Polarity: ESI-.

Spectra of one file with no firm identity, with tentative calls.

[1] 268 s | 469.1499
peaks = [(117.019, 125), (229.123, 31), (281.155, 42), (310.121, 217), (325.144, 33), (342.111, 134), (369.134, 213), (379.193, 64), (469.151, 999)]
Ion formula probably C25H25O9-.
Peak assignments: 117.019 C4H5O4- | 229.123 C15H17O2- | 281.155 C19H21O2- | 310.121 C19H18O4-• | 325.144 C20H21O4- | 342.111 C19H18O6-• | 369.134 C21H21O6- | 469.151 C25H25O9- precursor

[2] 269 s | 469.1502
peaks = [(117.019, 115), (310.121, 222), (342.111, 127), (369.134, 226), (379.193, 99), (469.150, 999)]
Ion formula probably C25H25O9-.
Peak assignments: 117.019 C4H5O4- | 310.121 C19H18O4-• | 342.111 C19H18O6-• | 369.134 C21H21O6- | 469.150 C25H25O9- precursor

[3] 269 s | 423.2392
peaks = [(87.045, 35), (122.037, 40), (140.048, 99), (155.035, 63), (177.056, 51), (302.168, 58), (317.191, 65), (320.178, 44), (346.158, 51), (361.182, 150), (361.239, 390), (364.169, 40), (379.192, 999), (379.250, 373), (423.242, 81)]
Likely formula C23H36O7 ([M-H]-, ion C23H35O7-). Much of the strong signal is not assigned to this ion.

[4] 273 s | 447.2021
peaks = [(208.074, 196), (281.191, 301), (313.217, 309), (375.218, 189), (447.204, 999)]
Likely formula C24H32O8 ([M-H]-, ion C24H31O8-).
Peak assignments: 208.074 C11H12O4-• | 281.191 C20H25O- | 313.217 C21H29O2- | 375.218 C22H31O5- | 447.204 C24H31O8- precursor

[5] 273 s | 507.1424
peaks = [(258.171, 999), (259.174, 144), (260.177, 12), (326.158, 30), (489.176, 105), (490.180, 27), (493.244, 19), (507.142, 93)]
Ion formula probably C25H28ClO9-. Another ion of the same compound would help confirm this. Much of the strong signal is not assigned to this ion.

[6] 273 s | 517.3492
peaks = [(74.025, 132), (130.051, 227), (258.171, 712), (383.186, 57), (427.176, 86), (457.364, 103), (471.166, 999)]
The ion is C26H49N2O8-. Class: Carboxylic acids and derivatives.
Peak assignments: 74.025 C2H4NO2- | 130.051 C5H8NO3- | 258.171 C13H24NO4-

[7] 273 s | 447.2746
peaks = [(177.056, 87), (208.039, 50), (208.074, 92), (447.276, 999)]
Ion formula probably C26H39O6-.
Peak assignments: 177.056 C10H9O3- | 208.074 C11H12O4-• | 447.276 C26H39O6- precursor
Candidates for C26H40O6 [M-H]-, with the chance of each: COC(=O)C1=C(C)C(C)(CC=C(C)CCC=C(C)CCC(O)C(C)(C)O)C(=O)C(C)=C1O: 51% | COC(=O)C1=C(C)C(C)(CC=C(C)CCC2C(C)(O)CCC(O)C2(C)C)C(=O)C(C)=C1O: 7% | other: 42%

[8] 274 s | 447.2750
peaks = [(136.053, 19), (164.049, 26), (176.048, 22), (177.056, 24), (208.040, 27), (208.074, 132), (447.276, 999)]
Tentatively COC(=O)C1=C(C)C(C)(CC=C(C)CCC=C(C)CCC(O)C(C)(C)O)C(=O)C(C)=C1O (C26H40O6, [M-H]-).
Peak assignments: 136.053 C8H8O2-• | 164.049 C9H8O3-• | 176.048 C10H8O3-• | 177.056 C10H9O3- | 208.074 C11H12O4-• | 447.276 C26H39O6- precursor
Candidates for C26H40O6 [M-H]-, with the chance of each: COC(=O)C1=C(C)C(C)(CC=C(C)CCC=C(C)CCC(O)C(C)(C)O)C(=O)C(C)=C1O: 52% | COC(=O)C1=C(C)C(C)(CC=C(C)CCC2C(C)(O)CCC(O)C2(C)C)C(=O)C(C)=C1O: 7% | other: 41%

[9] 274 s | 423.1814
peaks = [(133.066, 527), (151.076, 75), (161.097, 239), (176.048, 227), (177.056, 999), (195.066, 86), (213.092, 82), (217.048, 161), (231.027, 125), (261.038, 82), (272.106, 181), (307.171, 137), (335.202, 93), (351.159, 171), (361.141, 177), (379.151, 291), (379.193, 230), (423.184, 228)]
Likely formula C25H28O6 ([M-H]-, ion C25H27O6-).
Peak assignments: 133.066 C9H9O- | 151.076 C9H11O2- | 161.097 C11H13O- | 176.048 C10H8O3-• | 177.056 C10H9O3- | 195.066 C10H11O4- | 213.092 C14H13O2- | 272.106 C16H16O4-• | 307.171 C21H23O2- | 335.202 C23H27O2- | 423.184 C25H27O6- precursor

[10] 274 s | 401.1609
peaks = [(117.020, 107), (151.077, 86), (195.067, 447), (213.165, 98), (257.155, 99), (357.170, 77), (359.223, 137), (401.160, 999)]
Likely 4-O-Demethylimbricaric acid, CCCCCc1cc(O)cc(O)c1C(=O)Oc1cc(O)c(C(=O)O)c(CCC)c1 or a close isomer (C22H26O7, [M-H]-).
Peak assignments: 117.020 C4H5O4- | 151.077 C9H11O2- | 195.067 C10H11O4- | 213.165 C16H21- | 257.155 C17H21O2- | 357.170 C21H25O5- | 401.160 C22H25O7- precursor

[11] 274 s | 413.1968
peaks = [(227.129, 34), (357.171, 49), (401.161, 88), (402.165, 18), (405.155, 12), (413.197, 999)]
The ion is C24H29O6-.

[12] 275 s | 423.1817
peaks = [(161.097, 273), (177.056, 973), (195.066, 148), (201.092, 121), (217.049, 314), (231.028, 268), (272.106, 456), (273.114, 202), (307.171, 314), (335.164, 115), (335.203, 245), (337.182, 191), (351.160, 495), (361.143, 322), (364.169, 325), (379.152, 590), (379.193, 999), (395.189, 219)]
Likely formula C25H28O6 ([M-H]-, ion C25H27O6-).
Peak assignments: 161.097 C11H13O- | 177.056 C10H9O3- | 195.066 C10H11O4- | 201.092 C13H13O2- | 272.106 C16H16O4-• | 273.114 C16H17O4- | 307.171 C21H23O2- | 335.164 C22H23O3- | 337.182 C22H25O3- | 351.160 C22H23O4- | 364.169 C23H24O4-•

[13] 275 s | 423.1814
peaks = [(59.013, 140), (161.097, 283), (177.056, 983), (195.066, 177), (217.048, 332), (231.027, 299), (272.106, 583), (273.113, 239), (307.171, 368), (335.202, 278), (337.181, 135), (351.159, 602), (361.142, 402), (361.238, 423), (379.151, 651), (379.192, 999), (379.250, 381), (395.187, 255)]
Likely formula C25H28O6 ([M-H]-, ion C25H27O6-).
Peak assignments: 59.013 C2H3O2- | 161.097 C11H13O- | 177.056 C10H9O3- | 195.066 C10H11O4- | 272.106 C16H16O4-• | 273.113 C16H17O4- | 307.171 C21H23O2- | 335.202 C23H27O2- | 337.181 C22H25O3- | 379.192 C24H27O4- | 395.187 C24H27O5-

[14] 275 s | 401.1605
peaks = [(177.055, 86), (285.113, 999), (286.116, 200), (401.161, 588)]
Likely formula C22H26O7 ([M-H]-, ion C22H25O7-).
Peak assignments: 177.055 C10H9O3- | 285.113 C17H17O4- | 401.161 C22H25O7- precursor

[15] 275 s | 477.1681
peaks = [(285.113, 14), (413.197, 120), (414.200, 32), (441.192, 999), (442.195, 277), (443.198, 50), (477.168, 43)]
Ion formula probably C25H30ClO7-.
Peak assignments: 413.197 C24H29O6- | 441.192 C25H29O7- | 477.168 C25H30ClO7- precursor
